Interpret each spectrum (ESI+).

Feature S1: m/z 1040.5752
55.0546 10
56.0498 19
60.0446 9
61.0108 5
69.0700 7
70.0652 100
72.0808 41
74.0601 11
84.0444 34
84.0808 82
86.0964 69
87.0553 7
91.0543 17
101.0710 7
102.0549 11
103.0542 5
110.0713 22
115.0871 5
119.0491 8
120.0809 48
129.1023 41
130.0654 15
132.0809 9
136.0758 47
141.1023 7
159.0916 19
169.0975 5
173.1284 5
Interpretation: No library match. No confident formula. Fragments with one fitting formula: 169.0975 C8H13N2O2+, 159.0916 C10H11N2+, 141.1023 C7H13N2O+, 132.0809 C9H10N+, 130.0654 C9H8N+, 115.0871 C5H11N2O+, 110.0713 C5H8N3+, 103.0542 C8H7+, 102.0549 C4H8NO2+, 101.0710 C4H9N2O+, 91.0543 C7H7+, 87.0553 C3H7N2O+, 86.0964 C5H12N+, 84.0808 C5H10N+, 84.0444 C4H6NO+, 74.0601 C3H8NO+, 72.0808 C4H10N+, 70.0652 C4H8N+, 69.0700 C5H9+, 60.0446 C2H6NO+, 56.0498 C3H6N+, 55.0546 C4H7+. Commonly read as 159.0916 (tryptophan immonium), 110.0713 (histidine immonium), 91.0543 (benzyl or tropylium), though other structures fit. RT 296 s.

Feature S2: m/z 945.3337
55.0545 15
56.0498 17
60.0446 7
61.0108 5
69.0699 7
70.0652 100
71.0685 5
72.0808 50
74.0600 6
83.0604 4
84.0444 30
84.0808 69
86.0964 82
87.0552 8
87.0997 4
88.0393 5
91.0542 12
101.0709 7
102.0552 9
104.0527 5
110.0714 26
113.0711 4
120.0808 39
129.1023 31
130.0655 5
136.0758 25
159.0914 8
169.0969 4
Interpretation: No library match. No confident formula. Fragments with one fitting formula: 159.0914 C10H11N2+, 110.0714 C5H8N3+, 102.0552 C4H8NO2+, 101.0709 C4H9N2O+, 91.0542 C7H7+, 87.0552 C3H7N2O+, 86.0964 C5H12N+, 84.0808 C5H10N+, 84.0444 C4H6NO+, 74.0600 C3H8NO+, 72.0808 C4H10N+, 70.0652 C4H8N+, 69.0699 C5H9+, 60.0446 C2H6NO+, 56.0498 C3H6N+, 55.0545 C4H7+. Commonly read as 110.0714 (histidine immonium), 86.0964 (leucine or isoleucine immonium), 84.0808 (lysine or pipecolate immonium), though other structures fit. RT 295 s.

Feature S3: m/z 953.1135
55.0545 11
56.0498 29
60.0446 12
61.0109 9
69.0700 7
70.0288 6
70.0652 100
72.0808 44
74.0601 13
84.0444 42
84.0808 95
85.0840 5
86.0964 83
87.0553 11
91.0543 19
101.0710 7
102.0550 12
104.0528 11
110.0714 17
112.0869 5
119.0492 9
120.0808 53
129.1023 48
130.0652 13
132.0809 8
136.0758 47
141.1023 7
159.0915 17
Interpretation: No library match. No confident formula. Fragments with one fitting formula: 159.0915 C10H11N2+, 141.1023 C7H13N2O+, 132.0809 C9H10N+, 130.0652 C9H8N+, 112.0869 C5H10N3+, 110.0714 C5H8N3+, 102.0550 C4H8NO2+, 101.0710 C4H9N2O+, 91.0543 C7H7+, 87.0553 C3H7N2O+, 86.0964 C5H12N+, 84.0808 C5H10N+, 84.0444 C4H6NO+, 74.0601 C3H8NO+, 72.0808 C4H10N+, 70.0652 C4H8N+, 70.0288 C3H4NO+, 69.0700 C5H9+, 60.0446 C2H6NO+, 56.0498 C3H6N+, 55.0545 C4H7+. Commonly read as 159.0915 (tryptophan immonium), 110.0714 (histidine immonium), 91.0543 (benzyl or tropylium), though other structures fit. RT 296 s.

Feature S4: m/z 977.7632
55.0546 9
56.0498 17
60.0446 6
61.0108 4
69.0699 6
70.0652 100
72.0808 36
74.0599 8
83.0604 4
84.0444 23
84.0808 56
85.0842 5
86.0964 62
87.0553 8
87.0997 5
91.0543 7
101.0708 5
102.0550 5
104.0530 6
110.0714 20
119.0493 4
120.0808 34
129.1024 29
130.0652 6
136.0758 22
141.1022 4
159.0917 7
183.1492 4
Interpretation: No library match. No confident formula. Fragments with one fitting formula: 159.0917 C10H11N2+, 130.0652 C9H8N+, 102.0550 C4H8NO2+, 91.0543 C7H7+, 87.0553 C3H7N2O+, 86.0964 C5H12N+, 84.0808 C5H10N+, 84.0444 C4H6NO+, 74.0599 C3H8NO+, 72.0808 C4H10N+, 70.0652 C4H8N+, 69.0699 C5H9+, 60.0446 C2H6NO+, 56.0498 C3H6N+, 55.0546 C4H7+. Commonly read as 86.0964 (leucine or isoleucine immonium), 84.0808 (lysine or pipecolate immonium), 84.0444 (glutamate or glutamine fragment), though other structures fit. RT 295 s.

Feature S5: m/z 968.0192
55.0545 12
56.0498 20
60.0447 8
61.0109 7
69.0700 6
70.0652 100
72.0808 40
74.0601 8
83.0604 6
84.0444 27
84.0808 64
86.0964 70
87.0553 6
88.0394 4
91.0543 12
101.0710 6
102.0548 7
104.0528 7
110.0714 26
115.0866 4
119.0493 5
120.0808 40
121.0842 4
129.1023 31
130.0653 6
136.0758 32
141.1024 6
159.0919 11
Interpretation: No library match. No confident formula. Fragments with one fitting formula: 159.0919 C10H11N2+, 141.1024 C7H13N2O+, 130.0653 C9H8N+, 102.0548 C4H8NO2+, 101.0710 C4H9N2O+, 91.0543 C7H7+, 87.0553 C3H7N2O+, 86.0964 C5H12N+, 84.0808 C5H10N+, 84.0444 C4H6NO+, 83.0604 C4H7N2+, 74.0601 C3H8NO+, 72.0808 C4H10N+, 70.0652 C4H8N+, 69.0700 C5H9+, 60.0447 C2H6NO+, 56.0498 C3H6N+, 55.0545 C4H7+. Commonly read as 86.0964 (leucine or isoleucine immonium), 84.0808 (lysine or pipecolate immonium), 84.0444 (glutamate or glutamine fragment), though other structures fit. RT 297 s.

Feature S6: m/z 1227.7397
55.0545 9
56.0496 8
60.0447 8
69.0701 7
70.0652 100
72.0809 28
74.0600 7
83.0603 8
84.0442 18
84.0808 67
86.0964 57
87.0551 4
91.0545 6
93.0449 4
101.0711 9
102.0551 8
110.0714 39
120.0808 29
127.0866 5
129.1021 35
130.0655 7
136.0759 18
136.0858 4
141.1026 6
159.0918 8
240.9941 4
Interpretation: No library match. No confident formula. Fragments with one fitting formula: 159.0918 C10H11N2+, 141.1026 C7H13N2O+, 130.0655 C9H8N+, 102.0551 C4H8NO2+, 101.0711 C4H9N2O+, 91.0545 C7H7+, 86.0964 C5H12N+, 84.0808 C5H10N+, 84.0442 C4H6NO+, 83.0603 C4H7N2+, 74.0600 C3H8NO+, 72.0809 C4H10N+, 70.0652 C4H8N+, 69.0701 C5H9+, 60.0447 C2H6NO+, 56.0496 C3H6N+, 55.0545 C4H7+. Commonly read as 86.0964 (leucine or isoleucine immonium), 84.0808 (lysine or pipecolate immonium), 84.0442 (glutamate or glutamine fragment), though other structures fit. RT 297 s.

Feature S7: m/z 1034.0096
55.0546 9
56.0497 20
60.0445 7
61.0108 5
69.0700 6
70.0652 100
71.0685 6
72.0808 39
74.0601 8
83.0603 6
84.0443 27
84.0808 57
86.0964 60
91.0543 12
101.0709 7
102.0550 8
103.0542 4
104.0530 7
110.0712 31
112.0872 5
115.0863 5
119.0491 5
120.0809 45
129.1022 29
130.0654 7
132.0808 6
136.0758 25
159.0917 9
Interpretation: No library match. No confident formula. Fragments with one fitting formula: 159.0917 C10H11N2+, 132.0808 C9H10N+, 130.0654 C9H8N+, 110.0712 C5H8N3+, 102.0550 C4H8NO2+, 101.0709 C4H9N2O+, 91.0543 C7H7+, 86.0964 C5H12N+, 84.0808 C5H10N+, 84.0443 C4H6NO+, 83.0603 C4H7N2+, 74.0601 C3H8NO+, 72.0808 C4H10N+, 70.0652 C4H8N+, 69.0700 C5H9+, 60.0445 C2H6NO+, 56.0497 C3H6N+, 55.0546 C4H7+. Commonly read as 110.0712 (histidine immonium), 86.0964 (leucine or isoleucine immonium), 84.0808 (lysine or pipecolate immonium), though other structures fit. RT 297 s.

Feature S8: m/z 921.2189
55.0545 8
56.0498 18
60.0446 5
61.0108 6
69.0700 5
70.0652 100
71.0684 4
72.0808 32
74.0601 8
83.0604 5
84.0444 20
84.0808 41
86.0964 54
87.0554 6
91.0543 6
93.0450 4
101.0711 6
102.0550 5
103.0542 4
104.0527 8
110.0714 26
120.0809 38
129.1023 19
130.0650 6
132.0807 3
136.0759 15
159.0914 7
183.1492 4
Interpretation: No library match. No confident formula. Fragments with one fitting formula: 159.0914 C10H11N2+, 130.0650 C9H8N+, 110.0714 C5H8N3+, 102.0550 C4H8NO2+, 101.0711 C4H9N2O+, 91.0543 C7H7+, 87.0554 C3H7N2O+, 86.0964 C5H12N+, 84.0808 C5H10N+, 84.0444 C4H6NO+, 83.0604 C4H7N2+, 74.0601 C3H8NO+, 72.0808 C4H10N+, 70.0652 C4H8N+, 69.0700 C5H9+, 60.0446 C2H6NO+, 56.0498 C3H6N+, 55.0545 C4H7+. Commonly read as 110.0714 (histidine immonium), 86.0964 (leucine or isoleucine immonium), 84.0808 (lysine or pipecolate immonium), though other structures fit. RT 296 s.

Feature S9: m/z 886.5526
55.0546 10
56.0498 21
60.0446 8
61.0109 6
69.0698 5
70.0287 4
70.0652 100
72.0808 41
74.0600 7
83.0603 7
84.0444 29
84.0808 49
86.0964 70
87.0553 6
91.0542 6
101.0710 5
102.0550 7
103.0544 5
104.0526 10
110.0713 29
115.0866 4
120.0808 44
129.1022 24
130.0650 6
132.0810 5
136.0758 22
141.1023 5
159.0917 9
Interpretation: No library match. No confident formula. Fragments with one fitting formula: 159.0917 C10H11N2+, 132.0810 C9H10N+, 130.0650 C9H8N+, 110.0713 C5H8N3+, 102.0550 C4H8NO2+, 101.0710 C4H9N2O+, 91.0542 C7H7+, 87.0553 C3H7N2O+, 86.0964 C5H12N+, 84.0808 C5H10N+, 84.0444 C4H6NO+, 83.0603 C4H7N2+, 74.0600 C3H8NO+, 72.0808 C4H10N+, 70.0652 C4H8N+, 69.0698 C5H9+, 60.0446 C2H6NO+, 56.0498 C3H6N+, 55.0546 C4H7+. Commonly read as 110.0713 (histidine immonium), 86.0964 (leucine or isoleucine immonium), 84.0808 (lysine or pipecolate immonium), though other structures fit. RT 297 s.

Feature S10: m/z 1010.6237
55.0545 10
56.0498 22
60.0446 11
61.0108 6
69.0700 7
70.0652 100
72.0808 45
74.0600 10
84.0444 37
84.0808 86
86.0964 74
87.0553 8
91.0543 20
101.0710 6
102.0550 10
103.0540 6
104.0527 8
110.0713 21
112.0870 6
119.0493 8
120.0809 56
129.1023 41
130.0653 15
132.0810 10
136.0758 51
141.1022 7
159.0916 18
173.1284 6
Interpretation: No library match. No confident formula. Fragments with one fitting formula: 159.0916 C10H11N2+, 132.0810 C9H10N+, 130.0653 C9H8N+, 112.0870 C5H10N3+, 110.0713 C5H8N3+, 103.0540 C8H7+, 102.0550 C4H8NO2+, 101.0710 C4H9N2O+, 91.0543 C7H7+, 87.0553 C3H7N2O+, 86.0964 C5H12N+, 84.0808 C5H10N+, 84.0444 C4H6NO+, 74.0600 C3H8NO+, 72.0808 C4H10N+, 70.0652 C4H8N+, 69.0700 C5H9+, 60.0446 C2H6NO+, 56.0498 C3H6N+, 55.0545 C4H7+. Commonly read as 159.0916 (tryptophan immonium), 130.0653 (indole methylene), 110.0713 (histidine immonium), though other structures fit. RT 296 s.

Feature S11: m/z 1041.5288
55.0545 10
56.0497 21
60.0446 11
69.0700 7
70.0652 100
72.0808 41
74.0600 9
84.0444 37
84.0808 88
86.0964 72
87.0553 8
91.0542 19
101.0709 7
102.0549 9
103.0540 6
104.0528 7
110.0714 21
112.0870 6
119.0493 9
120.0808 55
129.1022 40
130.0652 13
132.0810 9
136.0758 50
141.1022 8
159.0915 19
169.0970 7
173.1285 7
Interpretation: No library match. No confident formula. Fragments with one fitting formula: 159.0915 C10H11N2+, 132.0810 C9H10N+, 130.0652 C9H8N+, 112.0870 C5H10N3+, 110.0714 C5H8N3+, 103.0540 C8H7+, 102.0549 C4H8NO2+, 101.0709 C4H9N2O+, 91.0542 C7H7+, 87.0553 C3H7N2O+, 86.0964 C5H12N+, 84.0808 C5H10N+, 84.0444 C4H6NO+, 74.0600 C3H8NO+, 72.0808 C4H10N+, 70.0652 C4H8N+, 69.0700 C5H9+, 60.0446 C2H6NO+, 56.0497 C3H6N+, 55.0545 C4H7+. Commonly read as 159.0915 (tryptophan immonium), 110.0714 (histidine immonium), 91.0542 (benzyl or tropylium), though other structures fit. RT 296 s.

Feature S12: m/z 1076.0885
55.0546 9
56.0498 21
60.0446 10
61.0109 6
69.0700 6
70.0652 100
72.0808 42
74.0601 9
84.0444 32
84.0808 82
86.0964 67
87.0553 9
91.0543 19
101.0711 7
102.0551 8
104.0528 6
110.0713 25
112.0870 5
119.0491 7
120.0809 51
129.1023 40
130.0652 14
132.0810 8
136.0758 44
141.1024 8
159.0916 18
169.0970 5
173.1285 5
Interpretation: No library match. No confident formula. Fragments with one fitting formula: 159.0916 C10H11N2+, 141.1024 C7H13N2O+, 132.0810 C9H10N+, 130.0652 C9H8N+, 112.0870 C5H10N3+, 110.0713 C5H8N3+, 102.0551 C4H8NO2+, 101.0711 C4H9N2O+, 91.0543 C7H7+, 87.0553 C3H7N2O+, 86.0964 C5H12N+, 84.0808 C5H10N+, 84.0444 C4H6NO+, 74.0601 C3H8NO+, 72.0808 C4H10N+, 70.0652 C4H8N+, 69.0700 C5H9+, 60.0446 C2H6NO+, 56.0498 C3H6N+, 55.0546 C4H7+. Commonly read as 159.0916 (tryptophan immonium), 110.0713 (histidine immonium), 91.0543 (benzyl or tropylium), though other structures fit. RT 297 s.

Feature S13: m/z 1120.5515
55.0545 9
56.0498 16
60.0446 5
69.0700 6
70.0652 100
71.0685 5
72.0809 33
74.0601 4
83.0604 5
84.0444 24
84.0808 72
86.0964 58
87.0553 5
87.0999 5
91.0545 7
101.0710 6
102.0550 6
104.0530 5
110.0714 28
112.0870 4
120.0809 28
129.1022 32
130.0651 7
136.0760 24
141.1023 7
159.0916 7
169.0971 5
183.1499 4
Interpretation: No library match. No confident formula. Fragments with one fitting formula: 159.0916 C10H11N2+, 141.1023 C7H13N2O+, 130.0651 C9H8N+, 102.0550 C4H8NO2+, 101.0710 C4H9N2O+, 91.0545 C7H7+, 87.0553 C3H7N2O+, 86.0964 C5H12N+, 84.0808 C5H10N+, 84.0444 C4H6NO+, 83.0604 C4H7N2+, 72.0809 C4H10N+, 70.0652 C4H8N+, 69.0700 C5H9+, 56.0498 C3H6N+, 55.0545 C4H7+. Commonly read as 86.0964 (leucine or isoleucine immonium), 84.0808 (lysine or pipecolate immonium), 84.0444 (glutamate or glutamine fragment), though other structures fit. RT 296 s.

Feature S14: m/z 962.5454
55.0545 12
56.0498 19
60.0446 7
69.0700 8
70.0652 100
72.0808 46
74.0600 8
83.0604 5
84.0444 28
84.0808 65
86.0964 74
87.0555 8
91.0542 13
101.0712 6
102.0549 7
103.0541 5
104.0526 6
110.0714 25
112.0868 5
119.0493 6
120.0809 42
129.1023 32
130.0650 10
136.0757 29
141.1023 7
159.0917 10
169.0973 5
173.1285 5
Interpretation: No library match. No confident formula. Fragments with one fitting formula: 159.0917 C10H11N2+, 141.1023 C7H13N2O+, 130.0650 C9H8N+, 103.0541 C8H7+, 102.0549 C4H8NO2+, 101.0712 C4H9N2O+, 91.0542 C7H7+, 87.0555 C3H7N2O+, 86.0964 C5H12N+, 84.0808 C5H10N+, 84.0444 C4H6NO+, 74.0600 C3H8NO+, 72.0808 C4H10N+, 70.0652 C4H8N+, 69.0700 C5H9+, 60.0446 C2H6NO+, 56.0498 C3H6N+, 55.0545 C4H7+. Commonly read as 86.0964 (leucine or isoleucine immonium), 84.0808 (lysine or pipecolate immonium), 84.0444 (glutamate or glutamine fragment), though other structures fit. RT 295 s.

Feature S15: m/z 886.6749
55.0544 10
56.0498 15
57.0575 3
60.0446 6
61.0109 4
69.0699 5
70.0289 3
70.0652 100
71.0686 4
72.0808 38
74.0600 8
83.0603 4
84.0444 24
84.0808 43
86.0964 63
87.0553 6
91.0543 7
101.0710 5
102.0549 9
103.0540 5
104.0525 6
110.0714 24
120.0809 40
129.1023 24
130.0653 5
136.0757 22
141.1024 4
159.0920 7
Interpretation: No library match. No confident formula. Fragments with one fitting formula: 159.0920 C10H11N2+, 130.0653 C9H8N+, 102.0549 C4H8NO2+, 101.0710 C4H9N2O+, 91.0543 C7H7+, 87.0553 C3H7N2O+, 86.0964 C5H12N+, 84.0808 C5H10N+, 84.0444 C4H6NO+, 74.0600 C3H8NO+, 72.0808 C4H10N+, 70.0652 C4H8N+, 69.0699 C5H9+, 60.0446 C2H6NO+, 56.0498 C3H6N+, 55.0544 C4H7+. Commonly read as 86.0964 (leucine or isoleucine immonium), 84.0808 (lysine or pipecolate immonium), 84.0444 (glutamate or glutamine fragment), though other structures fit. RT 295 s.

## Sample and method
Sample origin: Mus musculus
MS platform: Q Exactive
Material: feces
Strain: C57BL/6J
Method: Q Exactive
Dataset: Hyperglycemic Gut Antibiotic Resilience
MassIVE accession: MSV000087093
